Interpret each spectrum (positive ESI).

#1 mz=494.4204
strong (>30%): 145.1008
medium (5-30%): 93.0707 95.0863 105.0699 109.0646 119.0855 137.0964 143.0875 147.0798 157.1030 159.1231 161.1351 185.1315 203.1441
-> Tentative composition C30H56NO4+. Estimated probability 0.59. Observed at 9.7 min.
Fragment ions: 203.1441: C14H19O+; 185.1315: C14H17+; 147.0798: C10H11O+; 145.1008: C11H13+; 137.0964: C9H13O+; 119.0855: C9H11+; 109.0646: C7H9O+; 105.0699: C8H9+; 95.0863: C7H11+; 93.0707: C7H9+

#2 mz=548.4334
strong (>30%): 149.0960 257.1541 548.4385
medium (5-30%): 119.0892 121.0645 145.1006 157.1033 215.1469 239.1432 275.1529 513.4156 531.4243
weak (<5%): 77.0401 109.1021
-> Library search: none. Ranked ion formulas (unconfirmed): C33H58NO5+, score 0.22. Low-mass fragments fit 109.1021 C8H13+. Observed at 9.7 min.

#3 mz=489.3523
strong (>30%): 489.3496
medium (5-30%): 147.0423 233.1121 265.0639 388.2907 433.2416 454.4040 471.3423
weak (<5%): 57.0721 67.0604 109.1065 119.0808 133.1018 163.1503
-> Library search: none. No formula scored well. Neutral losses: H2O to 471.3423. Low-mass fragments fit 133.1018 C10H13+, 119.0808 C4H11N2O2+. Observed at 9.6 min.

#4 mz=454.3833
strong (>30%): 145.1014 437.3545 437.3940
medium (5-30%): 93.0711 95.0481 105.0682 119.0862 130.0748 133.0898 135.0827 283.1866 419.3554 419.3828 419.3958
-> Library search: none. No formula scored well. Neutral losses: NH3 to 437.3545. Low-mass fragments fit 145.1014 C11H13+, 119.0862 C9H11+, 93.0711 C7H9+. Observed at 9.6 min.

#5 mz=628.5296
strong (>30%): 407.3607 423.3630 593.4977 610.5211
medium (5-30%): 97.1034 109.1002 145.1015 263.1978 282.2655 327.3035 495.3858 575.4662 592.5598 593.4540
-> Tentative composition C40H70NO4+. Estimated probability 0.83. Observed at 9.7 min.
Fragment ions: 610.5211: C40H68NO3+ (loss of H2O); 423.3630: C30H47O+; 327.3035: C24H39+; 145.1015: C11H13+; 109.1002: C8H13+

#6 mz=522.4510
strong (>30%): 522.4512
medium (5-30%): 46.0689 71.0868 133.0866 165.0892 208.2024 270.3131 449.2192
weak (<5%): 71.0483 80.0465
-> Composition C32H60NO4+; not identified further. This ion alone may not settle the call. Observed at 9.7 min.

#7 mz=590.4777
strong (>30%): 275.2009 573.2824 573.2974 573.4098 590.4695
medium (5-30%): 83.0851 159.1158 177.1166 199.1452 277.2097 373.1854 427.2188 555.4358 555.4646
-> Tentative composition C36H64NO5+. Observed at 9.7 min.

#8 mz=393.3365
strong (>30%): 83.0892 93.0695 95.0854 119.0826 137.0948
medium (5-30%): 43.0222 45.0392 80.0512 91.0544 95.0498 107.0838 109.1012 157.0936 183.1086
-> Composition C25H45O3+; not identified further. This ion alone may not settle the call. Observed at 9.7 min.

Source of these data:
Source given for the study: unidentified soil organisms
Acquired on: TripleTOF 5600
Method: positive mode, TripleTOF 5600
Material: soil
Project: Nitrogen deposition soil samples
